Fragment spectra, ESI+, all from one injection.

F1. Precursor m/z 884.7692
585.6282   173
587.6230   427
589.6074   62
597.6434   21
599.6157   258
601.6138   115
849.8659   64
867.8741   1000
Best ion formula, uncertain: C56H102NO6+. Some main peaks are unassigned, so the spectrum may be mixed. Elutes at 1625 s.

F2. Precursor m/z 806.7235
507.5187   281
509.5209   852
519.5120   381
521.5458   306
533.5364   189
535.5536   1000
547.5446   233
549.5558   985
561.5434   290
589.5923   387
Best ion formula, uncertain: C50H96NO6+. Elutes at 1625 s.

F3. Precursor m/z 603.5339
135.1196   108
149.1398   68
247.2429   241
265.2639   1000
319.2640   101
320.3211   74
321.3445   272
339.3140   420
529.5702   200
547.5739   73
Best ion formula, uncertain: C39H71O4+. Elutes at 1632 s.

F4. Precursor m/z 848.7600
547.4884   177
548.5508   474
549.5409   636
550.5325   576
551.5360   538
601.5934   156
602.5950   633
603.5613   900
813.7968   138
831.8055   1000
Composition C53H100NO6+; not identified further. What was isolated is the M+2 isotope of that ion. Elutes at 1634 s.

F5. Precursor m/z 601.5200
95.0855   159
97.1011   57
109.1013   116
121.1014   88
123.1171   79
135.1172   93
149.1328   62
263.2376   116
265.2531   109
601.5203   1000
Likely formula C39H70O5 ([M+H-H2O]+, ion C39H69O4+). Elutes at 1635 s.
Peak assignments: 95.0855 C7H11+; 97.1011 C7H13+; 109.1013 C8H13+; 121.1014 C9H13+; 123.1171 C9H15+; 135.1172 C10H15+; 149.1328 C11H17+; 263.2376 C18H31O+; 265.2531 C18H33O+; 601.5203 C39H69O4+ precursor

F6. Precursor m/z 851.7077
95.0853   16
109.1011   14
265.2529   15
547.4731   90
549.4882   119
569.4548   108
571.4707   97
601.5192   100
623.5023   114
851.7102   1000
Likely formula C53H96O6 ([M+Na]+, ion C53H96NaO6+). Elutes at 1637 s.
Peak assignments: 95.0853 C7H11+; 109.1011 C8H13+; 265.2529 C18H33O+; 547.4731 C35H63O4+; 623.5023 C39H68NaO4+; 851.7102 C53H96NaO6+ precursor

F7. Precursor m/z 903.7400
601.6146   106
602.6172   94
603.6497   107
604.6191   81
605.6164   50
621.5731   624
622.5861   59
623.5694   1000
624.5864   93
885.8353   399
Composition C57H100NaO6+; not identified further. This scan alone may not settle the call. Elutes at 1640 s.

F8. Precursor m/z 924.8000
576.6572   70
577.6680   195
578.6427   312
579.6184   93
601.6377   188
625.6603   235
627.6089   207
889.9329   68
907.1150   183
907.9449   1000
Best ion formula, uncertain: C59H106NO6+. Some main peaks are unassigned, so the spectrum may be mixed. Elutes at 1645 s.

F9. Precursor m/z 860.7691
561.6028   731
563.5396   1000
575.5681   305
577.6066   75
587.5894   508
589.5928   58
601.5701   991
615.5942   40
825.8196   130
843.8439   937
Best ion formula, uncertain: C54H102NO6+. Elutes at 1650 s.

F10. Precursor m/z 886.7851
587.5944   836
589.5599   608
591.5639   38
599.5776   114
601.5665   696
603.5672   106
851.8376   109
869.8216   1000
Best ion formula, uncertain: C56H104NO6+. This scan alone may not settle the call. Elutes at 1651 s.

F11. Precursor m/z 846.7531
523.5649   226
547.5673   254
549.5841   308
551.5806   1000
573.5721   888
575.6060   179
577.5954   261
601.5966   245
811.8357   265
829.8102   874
Composition C53H100NO6+; not identified further. This scan alone may not settle the call. Elutes at 1651 s.

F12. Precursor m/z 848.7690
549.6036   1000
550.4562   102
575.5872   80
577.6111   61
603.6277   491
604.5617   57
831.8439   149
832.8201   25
Composition C53H102NO6+; not identified further. This scan alone may not settle the call. Elutes at 1659 s.

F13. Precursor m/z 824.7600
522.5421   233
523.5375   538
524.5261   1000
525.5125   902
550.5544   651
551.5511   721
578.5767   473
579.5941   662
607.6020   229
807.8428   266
Best ion formula, uncertain: C51H100NO6+. What was isolated is the M+2 isotope of that ion. Elutes at 1661 s.

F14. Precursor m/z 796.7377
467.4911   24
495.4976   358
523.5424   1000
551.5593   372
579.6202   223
Composition C49H98NO6+; not identified further. This scan alone may not settle the call. Elutes at 1663 s.

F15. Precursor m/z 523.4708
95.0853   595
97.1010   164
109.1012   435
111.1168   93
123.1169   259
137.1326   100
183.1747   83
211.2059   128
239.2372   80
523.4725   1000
Best ion formula, uncertain: C33H63O4+. Elutes at 1663 s.
Peak assignments: 95.0853 C7H11+; 97.1010 C7H13+; 109.1012 C8H13+; 111.1168 C8H15+; 123.1169 C9H15+; 137.1326 C10H17+; 183.1747 C12H23O+; 211.2059 C14H27O+; 239.2372 C16H31O+; 523.4725 C33H63O4+ precursor

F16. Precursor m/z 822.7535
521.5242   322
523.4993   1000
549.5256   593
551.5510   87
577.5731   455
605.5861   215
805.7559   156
Best ion formula, uncertain: C51H100NO6+. This scan alone may not settle the call. Elutes at 1668 s.

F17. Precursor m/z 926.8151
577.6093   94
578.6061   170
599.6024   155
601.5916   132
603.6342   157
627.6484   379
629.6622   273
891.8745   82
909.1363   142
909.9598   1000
Best ion formula, uncertain: C59H108NO6+. Elutes at 1669 s.

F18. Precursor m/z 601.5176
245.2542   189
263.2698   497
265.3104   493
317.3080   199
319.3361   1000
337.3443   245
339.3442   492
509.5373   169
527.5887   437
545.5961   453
Best ion formula, uncertain: C39H69O4+. This scan alone may not settle the call. Elutes at 1674 s.

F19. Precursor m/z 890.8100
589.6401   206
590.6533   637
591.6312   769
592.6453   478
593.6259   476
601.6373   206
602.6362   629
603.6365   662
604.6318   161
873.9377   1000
Composition C56H106NO6+; not identified further. What was isolated is the M+2 isotope of that ion. Elutes at 1680 s.

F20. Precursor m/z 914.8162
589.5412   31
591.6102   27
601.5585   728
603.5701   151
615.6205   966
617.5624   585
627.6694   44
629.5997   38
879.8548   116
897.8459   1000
Best ion formula, uncertain: C58H108NO6+. Elutes at 1681 s.

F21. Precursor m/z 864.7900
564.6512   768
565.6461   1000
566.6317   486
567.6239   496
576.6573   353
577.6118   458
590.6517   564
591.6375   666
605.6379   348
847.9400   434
Best ion formula, uncertain: C54H104NO6+. What was isolated is the M+2 isotope of that ion. Elutes at 1681 s.

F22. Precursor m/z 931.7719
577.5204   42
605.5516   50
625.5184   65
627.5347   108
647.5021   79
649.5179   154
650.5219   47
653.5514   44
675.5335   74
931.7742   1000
Best ion formula, uncertain: C59H104NaO6+. Elutes at 1683 s.
Peak assignments: 577.5204 C37H69O4+; 605.5516 C39H73O4+; 647.5021 C41H68NaO4+; 675.5335 C43H72NaO4+; 931.7742 C59H104NaO6+ precursor

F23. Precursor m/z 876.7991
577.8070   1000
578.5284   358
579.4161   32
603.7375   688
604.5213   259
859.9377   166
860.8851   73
Best ion formula, uncertain: C55H106NO6+. Elutes at 1686 s.

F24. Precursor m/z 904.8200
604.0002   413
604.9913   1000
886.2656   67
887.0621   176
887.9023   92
Best ion formula, uncertain: C57H108NO6+. What was isolated is the M+2 isotope of that ion. Elutes at 1688 s.

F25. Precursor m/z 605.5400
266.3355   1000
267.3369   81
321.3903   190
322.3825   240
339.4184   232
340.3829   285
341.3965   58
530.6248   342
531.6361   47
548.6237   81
Best ion formula, uncertain: C39H71O4+. What was isolated is the M+2 isotope of that ion. Elutes at 1694 s.

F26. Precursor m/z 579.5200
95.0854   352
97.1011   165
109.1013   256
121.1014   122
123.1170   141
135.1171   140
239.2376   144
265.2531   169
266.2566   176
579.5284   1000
By mass alone: 135.1171 C10H15+, 123.1170 C9H15+, 121.1014 C9H13+, 109.1013 C8H13+, 97.1011 C7H13+, 95.0854 C7H11+. Elutes at 1694 s.

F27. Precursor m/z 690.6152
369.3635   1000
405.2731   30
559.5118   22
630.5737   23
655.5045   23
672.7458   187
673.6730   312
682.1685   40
Best ion formula, uncertain: C47H80NO2+. This scan alone may not settle the call. Elutes at 1696 s.

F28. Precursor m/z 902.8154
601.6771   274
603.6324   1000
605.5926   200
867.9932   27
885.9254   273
Composition C57H108NO6+; not identified further. This scan alone may not settle the call. Elutes at 1697 s.

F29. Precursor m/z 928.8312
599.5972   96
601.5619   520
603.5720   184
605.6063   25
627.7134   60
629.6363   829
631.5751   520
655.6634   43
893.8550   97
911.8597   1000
Composition C59H110NO6+; not identified further. Elutes at 1698 s.

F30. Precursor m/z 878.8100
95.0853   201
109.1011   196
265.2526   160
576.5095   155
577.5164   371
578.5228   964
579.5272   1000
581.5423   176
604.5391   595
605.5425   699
Best ion formula, uncertain: C55H106NO6+. What was isolated is the M+2 isotope of that ion. Elutes at 1699 s.

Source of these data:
Source: Homo sapiens
Mass spectrometer: LTQ Velos ETD
Preparation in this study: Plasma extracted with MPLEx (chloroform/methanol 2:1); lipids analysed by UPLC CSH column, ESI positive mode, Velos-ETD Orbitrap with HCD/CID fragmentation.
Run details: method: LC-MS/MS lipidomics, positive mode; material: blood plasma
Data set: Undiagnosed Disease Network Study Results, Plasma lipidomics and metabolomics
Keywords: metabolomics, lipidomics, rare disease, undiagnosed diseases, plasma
